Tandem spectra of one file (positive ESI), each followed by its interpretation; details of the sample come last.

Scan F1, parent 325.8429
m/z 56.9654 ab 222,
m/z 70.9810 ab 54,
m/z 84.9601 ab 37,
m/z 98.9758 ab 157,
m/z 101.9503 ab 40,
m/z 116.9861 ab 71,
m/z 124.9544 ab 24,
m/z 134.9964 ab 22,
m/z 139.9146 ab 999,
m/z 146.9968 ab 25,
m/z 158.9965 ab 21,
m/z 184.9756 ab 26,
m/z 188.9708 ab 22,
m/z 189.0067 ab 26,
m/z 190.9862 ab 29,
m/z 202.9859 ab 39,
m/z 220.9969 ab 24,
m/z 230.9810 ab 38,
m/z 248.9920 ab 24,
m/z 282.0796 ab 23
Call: Reads as inorganic or metal-containing ion. It comes off at 3.7 min.

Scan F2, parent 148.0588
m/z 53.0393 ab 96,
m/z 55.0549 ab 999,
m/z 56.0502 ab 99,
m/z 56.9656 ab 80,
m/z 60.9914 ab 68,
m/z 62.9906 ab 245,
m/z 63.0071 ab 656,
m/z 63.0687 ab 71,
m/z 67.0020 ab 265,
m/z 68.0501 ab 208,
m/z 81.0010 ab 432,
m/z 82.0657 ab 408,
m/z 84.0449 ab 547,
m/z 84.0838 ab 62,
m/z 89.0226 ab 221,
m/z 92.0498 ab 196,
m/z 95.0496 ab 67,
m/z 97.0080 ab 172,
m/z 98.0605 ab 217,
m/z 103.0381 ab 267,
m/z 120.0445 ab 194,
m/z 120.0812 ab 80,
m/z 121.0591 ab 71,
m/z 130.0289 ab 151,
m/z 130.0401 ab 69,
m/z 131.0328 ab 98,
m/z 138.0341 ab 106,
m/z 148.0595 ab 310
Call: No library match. Formula: undetermined. Neutral losses: CH3NO to 103.0381. It comes off at 3.7 min.

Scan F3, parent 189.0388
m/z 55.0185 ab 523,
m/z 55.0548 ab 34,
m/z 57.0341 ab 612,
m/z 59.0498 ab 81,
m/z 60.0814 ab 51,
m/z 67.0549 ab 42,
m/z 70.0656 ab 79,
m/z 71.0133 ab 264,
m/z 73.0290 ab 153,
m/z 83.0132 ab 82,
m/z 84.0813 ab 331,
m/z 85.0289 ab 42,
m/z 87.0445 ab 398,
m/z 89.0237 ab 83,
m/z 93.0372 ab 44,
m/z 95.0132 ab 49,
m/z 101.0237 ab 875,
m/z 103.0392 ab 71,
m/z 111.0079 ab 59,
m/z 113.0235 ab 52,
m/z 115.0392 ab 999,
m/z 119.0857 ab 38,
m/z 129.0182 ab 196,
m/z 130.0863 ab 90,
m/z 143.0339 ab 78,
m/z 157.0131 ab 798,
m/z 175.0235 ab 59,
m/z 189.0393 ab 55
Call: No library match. Formula: undetermined. Neutral losses: CH4O to 157.0131, C2H4O2 to 129.0182, C2H2O3 to 115.0392. Fragments with one fitting formula: 115.0392 C5H7O3+, 113.0235 C5H5O3+, 111.0079 C5H3O3+, 103.0392 C4H7O3+, 101.0237 C4H5O3+, 89.0237 C3H5O3+, 87.0445 C4H7O2+, 83.0132 C4H3O2+, 73.0290 C3H5O2+, 71.0133 C3H3O2+, 59.0498 C3H7O+, 57.0341 C3H5O+, 55.0185 C3H3O+. It comes off at 3.3 min.

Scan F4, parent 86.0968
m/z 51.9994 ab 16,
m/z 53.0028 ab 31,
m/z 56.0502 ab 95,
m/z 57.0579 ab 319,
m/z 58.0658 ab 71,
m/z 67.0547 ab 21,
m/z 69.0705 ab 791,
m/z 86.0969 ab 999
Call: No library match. Formula: undetermined. Neutral losses: NH3 to 69.0705. Fragments with one fitting formula: 69.0705 C5H9+, 58.0658 C3H8N+, 56.0502 C3H6N+. It comes off at 5.4 min.

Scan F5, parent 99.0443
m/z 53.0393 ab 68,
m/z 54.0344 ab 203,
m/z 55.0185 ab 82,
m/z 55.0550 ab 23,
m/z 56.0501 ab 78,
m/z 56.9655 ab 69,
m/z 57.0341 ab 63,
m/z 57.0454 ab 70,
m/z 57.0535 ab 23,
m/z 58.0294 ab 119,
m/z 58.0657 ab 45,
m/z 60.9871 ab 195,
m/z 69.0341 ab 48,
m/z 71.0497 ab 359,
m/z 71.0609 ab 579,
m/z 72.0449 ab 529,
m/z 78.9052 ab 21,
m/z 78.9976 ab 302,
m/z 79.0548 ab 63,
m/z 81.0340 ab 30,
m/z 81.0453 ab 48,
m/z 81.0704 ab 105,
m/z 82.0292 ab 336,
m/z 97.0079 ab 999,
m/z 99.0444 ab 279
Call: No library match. Formula: undetermined. Neutral losses: CO to 71.0497. Fragments with one fitting formula: 71.0497 C4H7O+, 58.0294 C2H4NO+, 57.0454 C2H5N2+, 57.0341 C3H5O+, 55.0185 C3H3O+, 54.0344 C3H4N+, 53.0393 C4H5+. It comes off at 5.2 min.

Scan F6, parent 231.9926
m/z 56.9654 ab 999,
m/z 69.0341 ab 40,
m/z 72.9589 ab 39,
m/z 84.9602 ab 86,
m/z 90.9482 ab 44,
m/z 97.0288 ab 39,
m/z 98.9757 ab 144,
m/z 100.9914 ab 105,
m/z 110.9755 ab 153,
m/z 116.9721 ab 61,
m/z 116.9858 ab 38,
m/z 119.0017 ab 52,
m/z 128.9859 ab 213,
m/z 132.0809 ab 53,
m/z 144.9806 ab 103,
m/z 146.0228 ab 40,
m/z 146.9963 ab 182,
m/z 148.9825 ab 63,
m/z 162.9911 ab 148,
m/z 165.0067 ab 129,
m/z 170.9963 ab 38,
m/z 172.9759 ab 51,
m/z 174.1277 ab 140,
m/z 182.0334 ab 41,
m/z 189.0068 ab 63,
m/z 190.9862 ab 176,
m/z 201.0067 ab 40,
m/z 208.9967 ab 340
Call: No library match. Formula: undetermined. It comes off at 3.7 min.

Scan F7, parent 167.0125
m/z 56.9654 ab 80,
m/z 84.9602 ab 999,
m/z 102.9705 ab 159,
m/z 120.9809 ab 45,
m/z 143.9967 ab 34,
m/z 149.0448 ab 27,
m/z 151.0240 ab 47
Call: Reads as inorganic or metal-containing ion. It comes off at 5.4 min.

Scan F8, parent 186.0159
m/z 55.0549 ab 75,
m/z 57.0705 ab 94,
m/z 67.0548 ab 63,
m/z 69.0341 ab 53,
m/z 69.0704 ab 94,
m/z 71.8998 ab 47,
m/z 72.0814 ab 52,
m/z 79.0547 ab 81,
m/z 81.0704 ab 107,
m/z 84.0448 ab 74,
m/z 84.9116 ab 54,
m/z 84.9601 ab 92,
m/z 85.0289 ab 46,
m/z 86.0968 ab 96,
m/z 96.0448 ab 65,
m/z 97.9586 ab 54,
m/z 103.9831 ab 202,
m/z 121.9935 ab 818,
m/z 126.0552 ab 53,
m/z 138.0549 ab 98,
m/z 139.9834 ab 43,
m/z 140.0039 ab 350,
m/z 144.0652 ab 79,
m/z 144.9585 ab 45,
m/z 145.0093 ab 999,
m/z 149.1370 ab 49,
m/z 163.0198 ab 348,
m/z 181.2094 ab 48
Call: Tentative composition C5H9KNO4+. This ion alone may not settle the call. Much of the strong signal is not assigned to this ion. It comes off at 3.3 min.

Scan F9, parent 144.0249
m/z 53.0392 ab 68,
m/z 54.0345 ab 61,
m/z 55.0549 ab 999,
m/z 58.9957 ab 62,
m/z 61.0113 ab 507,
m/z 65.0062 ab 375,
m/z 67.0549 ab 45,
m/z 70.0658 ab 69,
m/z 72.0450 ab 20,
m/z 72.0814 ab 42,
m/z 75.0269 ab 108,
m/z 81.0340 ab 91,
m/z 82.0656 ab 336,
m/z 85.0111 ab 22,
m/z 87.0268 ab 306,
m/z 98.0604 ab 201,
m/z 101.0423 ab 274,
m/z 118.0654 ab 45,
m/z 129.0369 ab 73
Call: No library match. Formula: undetermined. Fragments with one fitting formula: 81.0340 C5H5O+, 54.0345 C3H4N+, 53.0392 C4H5+. It comes off at 3.8 min.

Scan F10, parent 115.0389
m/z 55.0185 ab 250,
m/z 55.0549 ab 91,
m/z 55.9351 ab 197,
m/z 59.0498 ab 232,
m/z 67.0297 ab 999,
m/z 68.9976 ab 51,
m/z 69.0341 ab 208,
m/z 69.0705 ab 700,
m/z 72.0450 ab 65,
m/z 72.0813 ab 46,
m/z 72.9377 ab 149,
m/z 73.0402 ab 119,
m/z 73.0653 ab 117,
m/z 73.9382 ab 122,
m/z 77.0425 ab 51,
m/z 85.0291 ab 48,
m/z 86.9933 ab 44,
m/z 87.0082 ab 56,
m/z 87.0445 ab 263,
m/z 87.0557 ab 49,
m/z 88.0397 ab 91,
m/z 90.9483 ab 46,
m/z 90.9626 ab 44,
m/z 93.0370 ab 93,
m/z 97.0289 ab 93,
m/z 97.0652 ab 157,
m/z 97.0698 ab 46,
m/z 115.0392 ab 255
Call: Ion C5H7O3+, likely [M+H]+ of C5H6O3; structure open. Much of the strong signal is not assigned to this ion. It comes off at 5.3 min.

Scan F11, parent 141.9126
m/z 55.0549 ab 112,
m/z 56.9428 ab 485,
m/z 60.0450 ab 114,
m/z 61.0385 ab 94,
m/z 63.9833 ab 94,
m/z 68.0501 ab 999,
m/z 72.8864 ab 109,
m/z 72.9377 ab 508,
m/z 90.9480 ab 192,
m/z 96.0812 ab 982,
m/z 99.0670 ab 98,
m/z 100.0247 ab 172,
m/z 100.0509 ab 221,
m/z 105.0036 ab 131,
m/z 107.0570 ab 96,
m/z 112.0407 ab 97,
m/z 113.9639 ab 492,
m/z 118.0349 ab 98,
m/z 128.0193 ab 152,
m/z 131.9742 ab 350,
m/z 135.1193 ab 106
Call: Reads as inorganic or metal-containing ion. It comes off at 3.5 min.

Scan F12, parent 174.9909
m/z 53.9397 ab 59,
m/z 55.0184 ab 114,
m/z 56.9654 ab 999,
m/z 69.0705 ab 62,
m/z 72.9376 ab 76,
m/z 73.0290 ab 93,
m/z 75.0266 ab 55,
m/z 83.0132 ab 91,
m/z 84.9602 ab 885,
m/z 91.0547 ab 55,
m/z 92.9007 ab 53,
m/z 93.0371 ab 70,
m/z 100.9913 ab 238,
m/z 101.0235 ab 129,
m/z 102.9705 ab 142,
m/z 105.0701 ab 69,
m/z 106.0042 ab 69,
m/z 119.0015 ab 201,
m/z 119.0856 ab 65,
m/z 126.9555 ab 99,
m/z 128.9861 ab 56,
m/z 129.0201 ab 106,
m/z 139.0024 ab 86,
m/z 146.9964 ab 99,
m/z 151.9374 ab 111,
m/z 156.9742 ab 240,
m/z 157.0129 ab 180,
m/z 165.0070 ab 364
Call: Likely calcium adduct ion: CaC4H7O5+. It comes off at 4.5 min.

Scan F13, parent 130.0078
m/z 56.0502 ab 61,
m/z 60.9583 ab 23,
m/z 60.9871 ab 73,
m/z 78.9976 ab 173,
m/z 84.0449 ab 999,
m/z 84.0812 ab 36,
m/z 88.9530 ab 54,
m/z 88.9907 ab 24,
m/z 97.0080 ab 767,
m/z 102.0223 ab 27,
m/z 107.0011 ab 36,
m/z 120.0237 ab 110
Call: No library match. Formula: undetermined. It comes off at 5.2 min.

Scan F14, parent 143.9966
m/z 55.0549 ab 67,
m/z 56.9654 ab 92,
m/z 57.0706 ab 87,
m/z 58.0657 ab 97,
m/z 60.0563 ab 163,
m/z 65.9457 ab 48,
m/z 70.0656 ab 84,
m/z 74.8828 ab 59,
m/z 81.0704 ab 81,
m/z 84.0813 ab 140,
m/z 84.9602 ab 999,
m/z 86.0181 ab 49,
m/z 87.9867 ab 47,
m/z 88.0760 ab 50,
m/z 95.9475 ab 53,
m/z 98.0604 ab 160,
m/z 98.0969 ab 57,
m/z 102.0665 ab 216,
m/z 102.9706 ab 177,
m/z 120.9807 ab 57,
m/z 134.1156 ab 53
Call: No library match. Formula: undetermined. It comes off at 3.5 min.

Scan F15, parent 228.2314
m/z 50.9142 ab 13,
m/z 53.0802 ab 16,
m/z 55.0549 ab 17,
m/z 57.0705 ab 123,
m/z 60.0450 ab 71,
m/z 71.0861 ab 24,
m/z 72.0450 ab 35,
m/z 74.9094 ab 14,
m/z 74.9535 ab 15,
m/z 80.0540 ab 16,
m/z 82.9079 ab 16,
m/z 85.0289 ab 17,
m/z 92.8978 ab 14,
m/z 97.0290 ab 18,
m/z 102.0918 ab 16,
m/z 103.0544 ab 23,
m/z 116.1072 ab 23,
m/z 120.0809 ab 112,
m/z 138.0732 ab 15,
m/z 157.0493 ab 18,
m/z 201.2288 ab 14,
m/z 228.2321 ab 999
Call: Ion C14H30NO+, likely [M+H]+ of C14H29NO; structure open. It comes off at 3.3 min.

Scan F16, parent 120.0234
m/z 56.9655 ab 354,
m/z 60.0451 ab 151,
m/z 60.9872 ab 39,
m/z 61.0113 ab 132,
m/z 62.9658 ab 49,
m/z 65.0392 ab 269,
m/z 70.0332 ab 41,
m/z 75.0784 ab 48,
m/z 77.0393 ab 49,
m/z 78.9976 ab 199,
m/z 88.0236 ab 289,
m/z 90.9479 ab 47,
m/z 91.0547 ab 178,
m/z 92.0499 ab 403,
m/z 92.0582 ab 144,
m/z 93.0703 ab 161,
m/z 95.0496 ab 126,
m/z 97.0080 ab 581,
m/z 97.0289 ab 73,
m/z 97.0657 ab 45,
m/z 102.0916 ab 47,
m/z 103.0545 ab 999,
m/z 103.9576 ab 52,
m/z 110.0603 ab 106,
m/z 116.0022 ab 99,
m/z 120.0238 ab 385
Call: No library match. Formula: undetermined. Fragments with one fitting formula: 60.0451 C2H6NO+. It comes off at 5.6 min.

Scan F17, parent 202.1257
m/z 55.0549 ab 133 id C4H7+,
m/z 56.9654 ab 101,
m/z 58.0657 ab 48 id C3H8N+,
m/z 65.0061 ab 150 id CH5OS+,
m/z 67.0548 ab 159 id C5H7+,
m/z 70.0657 ab 63 id C4H8N+,
m/z 72.9376 ab 60,
m/z 79.0547 ab 246 id C6H7+,
m/z 81.0703 ab 158 id C6H9+,
m/z 82.0656 ab 132 id C5H8N+,
m/z 84.9601 ab 73,
m/z 91.0546 ab 68 id C7H7+,
m/z 93.0702 ab 303 id C7H9+,
m/z 95.0495 ab 52 id C6H7O+,
m/z 95.0859 ab 147 id C7H11+,
m/z 96.0812 ab 165 id C6H10N+,
m/z 97.0081 ab 80,
m/z 101.9500 ab 86,
m/z 114.9565 ab 91,
m/z 119.9604 ab 89,
m/z 130.0077 ab 64,
m/z 133.9589 ab 47,
m/z 137.9710 ab 80,
m/z 138.1276 ab 412 id C9H16N+ loss of CH4OS,
m/z 148.0184 ab 53,
m/z 156.9746 ab 58,
m/z 178.9775 ab 80,
m/z 202.1258 ab 999 id C10H20NOS+ precursor
Call: [M+H]+ of C10H19NOS; best candidate, uncertain: 9-methanesulfinylnonanenitrile, C[S+]([O-])CCCCCCCCC#N. Class: Sulfoxides. It comes off at 5.2 min.
Chance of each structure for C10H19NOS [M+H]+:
  9-methanesulfinylnonanenitrile, C[S+]([O-])CCCCCCCCC#N (65%)
  not listed (35%)

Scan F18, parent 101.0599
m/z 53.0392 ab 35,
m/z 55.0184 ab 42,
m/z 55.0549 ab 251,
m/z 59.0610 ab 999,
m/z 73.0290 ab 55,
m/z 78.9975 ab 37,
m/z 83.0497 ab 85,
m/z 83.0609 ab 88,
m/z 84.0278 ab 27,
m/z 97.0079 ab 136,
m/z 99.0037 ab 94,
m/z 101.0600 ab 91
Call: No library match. Formula: undetermined. Neutral losses: CH2O2 to 55.0549. Fragments with one fitting formula: 83.0497 C5H7O+, 73.0290 C3H5O2+, 59.0610 C2H7N2+, 55.0549 C4H7+. It comes off at 4.5 min.

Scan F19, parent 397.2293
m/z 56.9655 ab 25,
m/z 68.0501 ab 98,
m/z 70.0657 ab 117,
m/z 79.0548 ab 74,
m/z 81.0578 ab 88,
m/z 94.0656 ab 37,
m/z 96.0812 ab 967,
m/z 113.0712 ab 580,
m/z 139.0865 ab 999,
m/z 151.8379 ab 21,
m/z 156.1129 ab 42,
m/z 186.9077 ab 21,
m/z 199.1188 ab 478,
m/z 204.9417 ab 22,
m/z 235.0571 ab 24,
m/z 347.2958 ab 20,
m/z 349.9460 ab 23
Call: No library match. Formula: undetermined. Fragments with one fitting formula: 113.0712 C5H9N2O+, 96.0812 C6H10N+, 79.0548 C6H7+, 70.0657 C4H8N+, 68.0501 C4H6N+. It comes off at 5.5 min.

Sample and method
Species: Arabidopsis thaliana
Mass spectrometer: Q Exactive
Study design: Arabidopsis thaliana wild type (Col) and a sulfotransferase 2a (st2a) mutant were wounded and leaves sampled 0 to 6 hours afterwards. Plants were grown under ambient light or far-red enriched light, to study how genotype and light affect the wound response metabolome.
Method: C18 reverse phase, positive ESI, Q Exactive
Material: leaves
Extract: methanol-water (1:1)
Time: 1 h after wounding
Genotype: sulfotransferase 2a mutant
Setting: ambient light
Treatment: wounding
Title: Athaliana WT mutant 0-6h positive mode
